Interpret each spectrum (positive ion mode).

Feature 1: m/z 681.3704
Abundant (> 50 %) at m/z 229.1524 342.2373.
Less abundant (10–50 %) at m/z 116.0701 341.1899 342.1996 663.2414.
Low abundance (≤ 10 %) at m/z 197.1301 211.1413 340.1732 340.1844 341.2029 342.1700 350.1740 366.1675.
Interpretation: Best ion formula, uncertain: C32H51N6O10+. What was isolated is the M+2 isotope of that ion. (p = 0.66). Retention time: 10.0 min.

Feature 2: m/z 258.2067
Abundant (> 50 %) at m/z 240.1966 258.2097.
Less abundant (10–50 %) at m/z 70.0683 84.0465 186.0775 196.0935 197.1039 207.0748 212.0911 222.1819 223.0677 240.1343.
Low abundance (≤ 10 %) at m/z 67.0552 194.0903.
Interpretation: Mass differences fit H2O to 240.1966. Small ions: 67.0552 C5H7+. Retention time: 10.0 min.

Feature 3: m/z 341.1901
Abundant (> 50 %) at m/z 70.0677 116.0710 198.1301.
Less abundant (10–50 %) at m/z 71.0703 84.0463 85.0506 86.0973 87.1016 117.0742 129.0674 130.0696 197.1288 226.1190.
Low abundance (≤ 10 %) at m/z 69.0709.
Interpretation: Best ion formula, uncertain: C16H26N3O5+. What was isolated is the M+1 isotope of that ion. Retention time: 10.0 min.

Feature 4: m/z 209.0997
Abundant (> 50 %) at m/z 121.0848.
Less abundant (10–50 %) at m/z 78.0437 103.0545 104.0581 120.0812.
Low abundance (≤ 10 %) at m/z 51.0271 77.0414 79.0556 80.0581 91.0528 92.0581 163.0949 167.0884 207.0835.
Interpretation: Ion formula C11H14NO3+; adduct and structure open. What was isolated is the M+1 isotope of that ion. Retention time: 9.9 min.

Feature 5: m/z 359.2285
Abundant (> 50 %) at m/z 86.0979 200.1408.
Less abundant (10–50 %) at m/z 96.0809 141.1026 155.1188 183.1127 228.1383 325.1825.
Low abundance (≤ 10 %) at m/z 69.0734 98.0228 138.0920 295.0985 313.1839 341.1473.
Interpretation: Ion C16H31N4O5+, likely [M+H]+ of C16H30N4O5; structure open. Likely class: Polypeptides. (p = 0.95). Retention time: 9.9 min.
Fragment ions: 228.1383 = C15H18NO+ loss of CH13N3O4 | 200.1408 = C9H18N3O2+ loss of C7H13NO3 | 183.1127 = C9H15N2O2+ loss of C7H16N2O3 | 155.1188 = C8H15N2O+ | 141.1026 = C7H13N2O+ | 138.0920 = C8H12NO+ | 96.0809 = C6H10N+
Chance of each structure for C16H30N4O5 [M+H]+: Asn-Leu-Leu, CC(C)CC(NC(=O)C(CC(C)C)NC(=O)C(N)CC(N)=O)C(=O)O, p=30% | none of these, p=70%

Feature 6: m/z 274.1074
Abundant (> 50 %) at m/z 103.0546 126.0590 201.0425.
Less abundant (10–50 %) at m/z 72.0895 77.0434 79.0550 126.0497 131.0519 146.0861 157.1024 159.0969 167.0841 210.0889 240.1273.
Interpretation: Ion C15H16NO4+, likely [M+H]+ of C15H15NO4; structure open. Retention time: 9.9 min.

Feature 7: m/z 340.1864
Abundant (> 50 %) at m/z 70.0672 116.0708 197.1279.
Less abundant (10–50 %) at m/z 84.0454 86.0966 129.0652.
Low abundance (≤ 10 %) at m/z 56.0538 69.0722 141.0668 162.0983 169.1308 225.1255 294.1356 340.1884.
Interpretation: Tentatively CCC(C)C(NC(=O)C1CCC(=O)N1)C(=O)N1CCCC1C(=O)O or a related isomer (C16H25N3O5, [M+H]+). (p = 0.52). Retention time: 9.9 min.
Fragment ions: 340.1884 = C16H26N3O5+ (precursor) | 225.1255 = C11H17N2O3+ loss of C5H9NO2 | 197.1279 = C10H17N2O2+ loss of C6H9NO3 | 129.0652 = C5H9N2O2+ | 116.0708 = C5H10NO2+ | 86.0966 = C5H12N+ | 84.0454 = C4H6NO+
Chance of each structure for C16H25N3O5 [M+H]+: CCC(C)C(NC(=O)C1CCC(=O)N1)C(=O)N1CCCC1C(=O)O, p=35% | CC(C)CC(NC(=O)C1CCC(=O)N1)C(=O)N1CCCC1C(=O)O, p=11% | none of these, p=54%

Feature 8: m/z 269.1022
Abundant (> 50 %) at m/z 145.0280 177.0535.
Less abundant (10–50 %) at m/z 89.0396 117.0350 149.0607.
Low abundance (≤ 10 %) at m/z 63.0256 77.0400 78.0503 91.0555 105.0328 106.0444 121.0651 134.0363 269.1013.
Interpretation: Tentatively 1-feruloyl-glycerol, COc1cc(C=CC(=O)OCC(O)CO)ccc1O or a related isomer (C13H16O6, [M+H]+). Likely class: Cinnamic acids and derivatives. (p = 0.51). Retention time: 10.0 min.
Fragment ions: 269.1013 = C13H17O6+ (precursor) | 149.0607 = C9H9O2+ loss of C4H8O4 | 145.0280 = C9H5O2+ loss of C4H12O4 | 89.0396 = C7H5+ loss of C6H12O6
Chance of each structure for C13H16O6 [M+H]+: 1-feruloyl-glycerol, COc1cc(C=CC(=O)OCC(O)CO)ccc1O, p=42% | none of these, p=58%

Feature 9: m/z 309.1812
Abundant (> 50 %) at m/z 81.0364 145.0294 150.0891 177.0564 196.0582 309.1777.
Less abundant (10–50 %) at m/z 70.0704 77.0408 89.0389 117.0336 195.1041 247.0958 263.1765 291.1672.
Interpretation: Mass differences fit CH2O2 to 263.1765. Small ions: 89.0389 C7H5+. Retention time: 10.0 min.

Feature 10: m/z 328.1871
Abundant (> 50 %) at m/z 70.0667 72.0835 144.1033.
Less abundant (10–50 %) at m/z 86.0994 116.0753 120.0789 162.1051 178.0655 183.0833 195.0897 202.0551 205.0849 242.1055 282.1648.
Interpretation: Small ions: 144.1033 C7H14NO2+. Retention time: 9.9 min.

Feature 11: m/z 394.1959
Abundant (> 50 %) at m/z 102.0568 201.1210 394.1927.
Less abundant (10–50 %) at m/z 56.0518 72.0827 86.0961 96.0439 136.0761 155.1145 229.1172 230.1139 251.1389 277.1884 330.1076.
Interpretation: Best ion formula, uncertain: C19H28N3O6+. Retention time: 9.9 min.

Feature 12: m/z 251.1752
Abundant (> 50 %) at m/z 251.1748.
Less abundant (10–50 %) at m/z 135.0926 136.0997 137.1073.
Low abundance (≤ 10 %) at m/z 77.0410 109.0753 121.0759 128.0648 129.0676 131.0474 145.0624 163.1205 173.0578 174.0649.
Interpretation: Candidate ion formulas, none certain: C14H23N2O2+ (46% of fragment height). Small ions: 137.1073 C8H13N2+, 121.0759 C7H9N2+. Retention time: 10.0 min.

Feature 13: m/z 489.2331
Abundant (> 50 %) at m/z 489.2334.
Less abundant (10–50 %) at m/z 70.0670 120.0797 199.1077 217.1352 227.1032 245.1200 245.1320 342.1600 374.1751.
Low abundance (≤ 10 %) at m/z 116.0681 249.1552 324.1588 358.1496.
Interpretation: Best ion formula, uncertain: C24H33N4O7+. A better scan would help confirm this. (p = 0.76). Retention time: 9.9 min.
Fragment ions: 489.2334 = C24H33N4O7+ (precursor) | 358.1496 = C14H22N4O7+• | 342.1600 = C22H20N3O+ loss of C2H13NO6 | 249.1552 = C9H21N4O4+ | 245.1320 = C19H17+ | 245.1200 = C18H15N+• | 227.1032 = C10H15N2O4+ | 217.1352 = C13H17N2O+ | 199.1077 = C9H15N2O3+

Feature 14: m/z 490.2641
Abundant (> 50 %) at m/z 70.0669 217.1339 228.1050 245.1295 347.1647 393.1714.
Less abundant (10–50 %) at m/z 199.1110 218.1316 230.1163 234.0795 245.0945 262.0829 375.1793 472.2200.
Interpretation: Unassigned. Retention time: 10.0 min.

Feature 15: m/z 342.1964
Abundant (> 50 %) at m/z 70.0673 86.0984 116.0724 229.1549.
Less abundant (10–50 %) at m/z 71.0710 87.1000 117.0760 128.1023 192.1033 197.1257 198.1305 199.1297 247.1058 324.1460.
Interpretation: No confident match or formula. Retention time: 10.0 min.

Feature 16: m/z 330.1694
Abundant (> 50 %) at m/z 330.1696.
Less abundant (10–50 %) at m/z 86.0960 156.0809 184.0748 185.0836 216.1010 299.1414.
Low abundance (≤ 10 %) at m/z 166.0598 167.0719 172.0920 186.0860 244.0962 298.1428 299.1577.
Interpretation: Small ions: 156.0809 C11H10N+, 86.0960 C5H12N+. Retention time: 10.0 min.

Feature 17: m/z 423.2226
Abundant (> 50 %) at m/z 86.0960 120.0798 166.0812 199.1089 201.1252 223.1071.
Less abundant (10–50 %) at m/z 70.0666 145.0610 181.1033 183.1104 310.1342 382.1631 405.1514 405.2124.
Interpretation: Best ion formula, uncertain: C20H31N4O6+. Likely class: Polypeptides. (p = 0.90). Retention time: 10.0 min.
Fragment ions: 405.2124 = C20H29N4O5+ loss of H2O | 310.1342 = C18H18N2O3+• | 223.1071 = C11H15N2O3+ | 201.1252 = C9H17N2O3+ | 199.1089 = C9H15N2O3+ | 183.1104 = C4H15N4O4+ | 145.0610 = C5H9N2O3+ | 86.0960 = C5H12N+

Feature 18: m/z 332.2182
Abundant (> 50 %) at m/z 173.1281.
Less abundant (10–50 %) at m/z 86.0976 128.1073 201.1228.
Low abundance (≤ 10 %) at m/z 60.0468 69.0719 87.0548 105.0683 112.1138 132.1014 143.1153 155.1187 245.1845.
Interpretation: Tentatively Ser-Ile-Leu, CCC(C)C(NC(=O)C(N)CO)C(=O)NC(CC(C)C)C(=O)O or a related isomer (C15H29N3O5, [M+H]+). Likely class: Carboxylic acids and derivatives. (p = 0.51). Retention time: 10.0 min.
Fragment ions: 201.1228 = C9H17N2O3+ loss of C6H13NO2 | 173.1281 = C8H17N2O2+ loss of C7H13NO3 | 128.1073 = C7H14NO+ | 87.0548 = C3H7N2O+ | 86.0976 = C5H12N+
Chance of each structure for C15H29N3O5 [M+H]+: Ser-Ile-Ile, CCC(C)C(NC(=O)C(NC(=O)C(N)CO)C(C)CC)C(=O)O, p=16% | Ser-Ile-Leu, CCC(C)C(NC(=O)C(N)CO)C(=O)NC(CC(C)C)C(=O)O, p=10% | Ser-Leu-Leu, CC(C)CC(NC(=O)C(CC(C)C)NC(=O)C(N)CO)C(=O)O, p=4% | Ser-Leu-Ile, CCC(C)C(NC(=O)C(CC(C)C)NC(=O)C(N)CO)C(=O)O, p=4% | none of these, p=66%

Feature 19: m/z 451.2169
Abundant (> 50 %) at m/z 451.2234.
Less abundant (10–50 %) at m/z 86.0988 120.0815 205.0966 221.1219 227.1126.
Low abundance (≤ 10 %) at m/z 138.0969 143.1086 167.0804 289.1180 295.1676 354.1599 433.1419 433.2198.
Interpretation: Ion formula C21H31N4O7+; adduct and structure open. This ion alone may not settle the call. (p = 0.94). Retention time: 10.0 min.
Fragment ions: 451.2234 = C21H31N4O7+ (precursor) | 354.1599 = C20H22N2O4+• | 295.1676 = C15H23N2O4+ loss of C6H8N2O3 | 289.1180 = C15H17N2O4+ loss of C6H14N2O3 | 227.1126 = C8H19O7+ | 221.1219 = C16H15N+• | 205.0966 = C11H13N2O2+ | 120.0815 = C8H10N+

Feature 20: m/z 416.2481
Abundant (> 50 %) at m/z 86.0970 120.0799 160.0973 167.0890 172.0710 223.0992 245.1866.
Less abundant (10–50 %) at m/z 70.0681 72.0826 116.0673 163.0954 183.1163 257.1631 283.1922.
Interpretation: Small ions: 172.0710 C6H10N3O3+, 86.0970 C5H12N+. Commonly read as 86.0970 (leucine or isoleucine immonium), though other structures fit. Retention time: 9.9 min.

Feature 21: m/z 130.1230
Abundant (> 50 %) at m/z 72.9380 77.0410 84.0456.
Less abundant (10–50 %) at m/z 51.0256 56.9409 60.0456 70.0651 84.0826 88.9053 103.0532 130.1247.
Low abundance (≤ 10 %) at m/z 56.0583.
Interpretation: Best ion formula, uncertain: C7H16NO+. Much of the strong signal is not assigned to this ion. Retention time: 9.9 min.

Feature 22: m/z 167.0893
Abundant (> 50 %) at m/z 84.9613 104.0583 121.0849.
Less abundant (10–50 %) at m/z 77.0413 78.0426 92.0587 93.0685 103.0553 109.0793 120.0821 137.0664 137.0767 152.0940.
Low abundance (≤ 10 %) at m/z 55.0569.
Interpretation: Ion formula C9H12NO2+; adduct and structure open. What was isolated is the M+1 isotope of that ion. Retention time: 10.0 min.

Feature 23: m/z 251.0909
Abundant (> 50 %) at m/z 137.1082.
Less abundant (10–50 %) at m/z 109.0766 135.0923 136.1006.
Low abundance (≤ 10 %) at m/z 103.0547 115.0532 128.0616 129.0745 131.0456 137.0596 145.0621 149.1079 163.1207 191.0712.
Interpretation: Ion formula C13H15O5+; adduct and structure open. This ion alone may not settle the call. Retention time: 10.0 min.

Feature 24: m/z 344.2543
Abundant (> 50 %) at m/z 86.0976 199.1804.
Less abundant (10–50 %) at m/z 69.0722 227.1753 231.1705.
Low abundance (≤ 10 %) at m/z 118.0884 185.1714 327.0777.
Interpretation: Tentatively Leu-Ile-Val, CCC(C)C(NC(=O)C(N)CC(C)C)C(=O)NC(C(=O)O)C(C)C or a related isomer (C17H33N3O4, [M+H]+). (p = 0.52). Retention time: 9.9 min.
Fragment ions: 231.1705 = C11H23N2O3+ loss of C6H11NO | 227.1753 = C12H23N2O2+ loss of C5H11NO2 | 199.1804 = C11H23N2O+ loss of C6H11NO3 | 86.0976 = C5H12N+
Chance of each structure for C17H33N3O4 [M+H]+: Ile-Ile-Val, CCC(C)C(N)C(=O)NC(C(=O)NC(C(=O)O)C(C)C)C(C)CC, p=18% | Leu-Ile-Val, CCC(C)C(NC(=O)C(N)CC(C)C)C(=O)NC(C(=O)O)C(C)C, p=7% | Ile-Leu-Val, CCC(C)C(N)C(=O)NC(CC(C)C)C(=O)NC(C(=O)O)C(C)C, p=7% | Leu-Leu-Val, CC(C)CC(N)C(=O)NC(CC(C)C)C(=O)NC(C(=O)O)C(C)C, p=5% | none of these, p=63%

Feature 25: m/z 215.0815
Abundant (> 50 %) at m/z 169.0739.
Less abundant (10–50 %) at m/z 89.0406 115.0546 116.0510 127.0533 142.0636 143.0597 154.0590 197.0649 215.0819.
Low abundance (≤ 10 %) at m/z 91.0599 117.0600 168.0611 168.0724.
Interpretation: Best ion formula, uncertain: C12H11N2O2+. The call may need more than this one scan. Retention time: 10.0 min.

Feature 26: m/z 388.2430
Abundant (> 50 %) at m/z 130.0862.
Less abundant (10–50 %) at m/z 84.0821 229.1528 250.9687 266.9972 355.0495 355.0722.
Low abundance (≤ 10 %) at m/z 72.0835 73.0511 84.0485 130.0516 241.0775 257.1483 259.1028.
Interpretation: Reads as siloxane background ion. A better scan would help confirm this. (p = 0.93). Retention time: 9.9 min.

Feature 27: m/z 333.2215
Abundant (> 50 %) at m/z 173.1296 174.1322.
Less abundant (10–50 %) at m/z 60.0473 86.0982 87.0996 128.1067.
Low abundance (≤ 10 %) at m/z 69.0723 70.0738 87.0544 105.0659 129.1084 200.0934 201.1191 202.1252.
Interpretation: Ion formula C15H30N3O5+; adduct and structure open. What was isolated is the M+1 isotope of that ion. Retention time: 10.0 min.

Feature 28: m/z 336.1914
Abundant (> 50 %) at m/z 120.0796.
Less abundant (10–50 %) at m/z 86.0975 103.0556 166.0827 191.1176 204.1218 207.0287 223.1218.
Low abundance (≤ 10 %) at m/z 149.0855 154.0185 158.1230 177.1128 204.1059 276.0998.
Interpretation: Ion formula C17H26N3O4+; adduct and structure open. A better scan would help confirm this. Retention time: 10.0 min.

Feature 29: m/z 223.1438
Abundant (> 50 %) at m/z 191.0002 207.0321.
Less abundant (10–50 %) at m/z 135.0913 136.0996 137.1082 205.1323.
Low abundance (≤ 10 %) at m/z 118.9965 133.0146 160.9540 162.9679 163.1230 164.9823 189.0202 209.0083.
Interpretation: Ion formula C12H19N2O2+; adduct and structure open. Much of the strong signal is not assigned to this ion. Retention time: 9.9 min.

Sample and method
Source given for the study: vinegar
Mass spectrometer: Agilent 5977B,  TripleTOF5600
Sample: material: commercial vinegar
Study: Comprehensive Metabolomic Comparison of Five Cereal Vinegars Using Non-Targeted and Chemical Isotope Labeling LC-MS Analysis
